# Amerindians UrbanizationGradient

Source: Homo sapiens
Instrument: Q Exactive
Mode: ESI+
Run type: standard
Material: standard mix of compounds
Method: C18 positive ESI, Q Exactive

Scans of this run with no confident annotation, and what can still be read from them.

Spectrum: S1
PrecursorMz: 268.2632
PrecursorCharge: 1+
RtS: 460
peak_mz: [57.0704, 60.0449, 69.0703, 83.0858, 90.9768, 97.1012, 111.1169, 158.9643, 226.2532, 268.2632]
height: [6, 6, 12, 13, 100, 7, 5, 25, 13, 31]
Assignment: Tentative composition C17H34NO+. Much of the strong signal is not assigned to this ion.

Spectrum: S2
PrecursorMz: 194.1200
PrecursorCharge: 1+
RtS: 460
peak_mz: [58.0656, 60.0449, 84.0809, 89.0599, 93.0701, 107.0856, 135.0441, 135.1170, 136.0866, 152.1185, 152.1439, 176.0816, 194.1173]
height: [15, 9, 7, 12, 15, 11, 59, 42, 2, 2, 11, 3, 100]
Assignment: Tentative composition C11H16NO2+. (p = 0.80).
Peaks: 58.0656: C3H8N+; 60.0449: C2H6NO+; 84.0809: C5H10N+; 93.0701: C7H9+; 107.0856: C8H11+ (C3H5NO2 lost); 135.0441: C8H7O2+ (C3H9N lost); 135.1170: C10H15+ (CHNO2 lost); 194.1173: precursor

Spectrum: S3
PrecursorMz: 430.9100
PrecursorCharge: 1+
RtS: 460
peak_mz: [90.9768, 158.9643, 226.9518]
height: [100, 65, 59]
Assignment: Reads as inorganic or metal-containing ion. (p = 0.80)

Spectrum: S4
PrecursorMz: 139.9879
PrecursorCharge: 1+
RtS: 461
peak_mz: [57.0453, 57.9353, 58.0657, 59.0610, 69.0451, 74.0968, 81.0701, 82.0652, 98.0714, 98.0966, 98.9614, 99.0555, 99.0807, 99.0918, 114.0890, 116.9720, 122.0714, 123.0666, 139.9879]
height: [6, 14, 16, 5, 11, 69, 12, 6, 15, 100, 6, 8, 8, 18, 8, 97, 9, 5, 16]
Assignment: Likely nickel adduct ion: NiC4H6N2+. (p = 0.60)

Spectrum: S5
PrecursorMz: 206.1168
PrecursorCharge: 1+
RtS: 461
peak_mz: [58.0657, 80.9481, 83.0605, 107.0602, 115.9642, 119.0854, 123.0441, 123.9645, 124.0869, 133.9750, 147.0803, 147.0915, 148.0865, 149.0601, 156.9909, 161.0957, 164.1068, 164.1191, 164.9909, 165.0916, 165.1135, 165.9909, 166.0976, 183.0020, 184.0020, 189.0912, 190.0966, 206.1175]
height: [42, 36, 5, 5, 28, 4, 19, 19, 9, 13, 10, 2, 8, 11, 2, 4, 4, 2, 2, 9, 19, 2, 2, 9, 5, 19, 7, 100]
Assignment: Tentative composition C12H16NO2+.

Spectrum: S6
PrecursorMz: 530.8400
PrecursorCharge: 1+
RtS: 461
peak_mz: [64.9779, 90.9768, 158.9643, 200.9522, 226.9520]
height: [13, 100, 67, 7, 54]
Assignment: Likely salt cluster ion: C5H9O12Cl2Na7K+. (p = 0.85)

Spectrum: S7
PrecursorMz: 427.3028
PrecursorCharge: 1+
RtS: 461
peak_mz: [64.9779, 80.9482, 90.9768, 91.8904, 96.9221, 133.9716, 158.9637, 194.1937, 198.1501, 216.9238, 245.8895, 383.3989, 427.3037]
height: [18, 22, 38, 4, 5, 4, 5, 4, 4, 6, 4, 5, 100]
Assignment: Ion formula C22H44NaO6+; adduct and structure open. Another ion of the same compound would help confirm this.

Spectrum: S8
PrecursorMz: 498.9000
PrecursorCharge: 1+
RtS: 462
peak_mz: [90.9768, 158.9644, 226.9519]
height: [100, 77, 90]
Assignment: Likely salt cluster ion: C7H3O10F6Na6+. (p = 0.96)

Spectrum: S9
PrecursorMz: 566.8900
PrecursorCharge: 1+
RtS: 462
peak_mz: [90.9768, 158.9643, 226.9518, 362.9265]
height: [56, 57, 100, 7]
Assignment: Reads as inorganic or metal-containing ion. (p = 0.80)

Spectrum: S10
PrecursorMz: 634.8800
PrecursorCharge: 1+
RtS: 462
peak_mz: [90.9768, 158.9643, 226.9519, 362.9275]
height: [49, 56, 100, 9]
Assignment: Reads as inorganic or metal-containing ion. (p = 0.80)

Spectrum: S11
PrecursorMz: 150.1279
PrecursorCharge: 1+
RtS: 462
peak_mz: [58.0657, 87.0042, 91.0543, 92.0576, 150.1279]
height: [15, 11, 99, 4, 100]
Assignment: [M]+ of C10H16N; best candidate, uncertain: Benzyltrimethylammonium, C[N+](C)(C)Cc1ccccc1. Class: Benzene and substituted derivatives. (p = 0.63).
Candidates for C10H16N [M]+, with the chance of each: Benzyltrimethylammonium, C[N+](C)(C)Cc1ccccc1 63%; none of these 37%
Peaks: 58.0657: C3H8N+ (C7H8 lost); 91.0543: C7H7+ (C3H9N lost); 150.1279: precursor

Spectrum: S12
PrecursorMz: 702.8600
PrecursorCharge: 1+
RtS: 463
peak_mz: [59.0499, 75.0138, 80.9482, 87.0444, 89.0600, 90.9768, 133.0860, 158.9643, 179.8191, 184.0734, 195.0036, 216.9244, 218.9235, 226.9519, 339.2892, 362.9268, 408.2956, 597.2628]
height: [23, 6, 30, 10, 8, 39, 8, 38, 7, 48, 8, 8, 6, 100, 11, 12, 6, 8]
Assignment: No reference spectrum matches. Formula: undetermined. Fragments with one fitting formula: 133.0860 C6H13O3+, 89.0600 C4H9O2+, 87.0444 C4H7O2+, 59.0499 C3H7O+.

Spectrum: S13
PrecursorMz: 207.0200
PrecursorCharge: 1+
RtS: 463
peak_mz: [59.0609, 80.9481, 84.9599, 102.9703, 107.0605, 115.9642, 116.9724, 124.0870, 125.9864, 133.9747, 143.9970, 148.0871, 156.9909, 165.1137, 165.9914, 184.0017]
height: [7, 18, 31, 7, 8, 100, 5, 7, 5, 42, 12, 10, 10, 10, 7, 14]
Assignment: Reads as inorganic or metal-containing ion. (p = 0.80)

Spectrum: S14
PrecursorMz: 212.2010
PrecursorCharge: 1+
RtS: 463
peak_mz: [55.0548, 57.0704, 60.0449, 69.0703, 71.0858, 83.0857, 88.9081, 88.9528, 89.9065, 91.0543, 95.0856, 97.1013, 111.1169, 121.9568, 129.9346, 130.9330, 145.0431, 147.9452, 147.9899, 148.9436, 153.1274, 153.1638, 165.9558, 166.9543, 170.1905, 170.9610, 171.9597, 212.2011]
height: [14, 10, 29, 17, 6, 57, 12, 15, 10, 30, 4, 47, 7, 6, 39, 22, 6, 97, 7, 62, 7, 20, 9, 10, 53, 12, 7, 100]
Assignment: C13H26NO+; most likely C13H25NO as [M+H]+. No structure assigned.

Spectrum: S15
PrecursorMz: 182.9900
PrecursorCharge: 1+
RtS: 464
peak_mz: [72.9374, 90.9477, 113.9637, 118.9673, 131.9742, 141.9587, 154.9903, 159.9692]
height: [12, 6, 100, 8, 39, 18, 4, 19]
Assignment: Reads as inorganic or metal-containing ion. (p = 0.80)

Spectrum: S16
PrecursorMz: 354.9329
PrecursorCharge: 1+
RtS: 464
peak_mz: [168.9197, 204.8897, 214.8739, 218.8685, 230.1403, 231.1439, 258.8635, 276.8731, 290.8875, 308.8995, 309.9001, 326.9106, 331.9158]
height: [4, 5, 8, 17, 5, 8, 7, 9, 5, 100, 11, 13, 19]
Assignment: Reads as inorganic or metal-containing ion. (p = 0.80)

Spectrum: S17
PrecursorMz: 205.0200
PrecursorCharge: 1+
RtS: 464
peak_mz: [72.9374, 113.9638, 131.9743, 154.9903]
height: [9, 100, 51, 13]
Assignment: Reads as inorganic or metal-containing ion. (p = 0.80)

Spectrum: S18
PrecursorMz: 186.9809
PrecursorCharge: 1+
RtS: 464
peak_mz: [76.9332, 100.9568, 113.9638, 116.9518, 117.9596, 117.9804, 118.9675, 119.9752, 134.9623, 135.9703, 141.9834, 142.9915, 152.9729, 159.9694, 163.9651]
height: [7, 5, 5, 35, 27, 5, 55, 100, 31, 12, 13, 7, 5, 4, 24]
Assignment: Reads as inorganic or metal-containing ion. (p = 0.80)

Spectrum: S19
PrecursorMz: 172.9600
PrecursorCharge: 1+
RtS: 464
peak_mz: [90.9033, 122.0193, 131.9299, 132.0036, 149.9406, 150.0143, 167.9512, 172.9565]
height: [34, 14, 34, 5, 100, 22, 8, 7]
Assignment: Reads as inorganic or metal-containing ion. (p = 0.80)
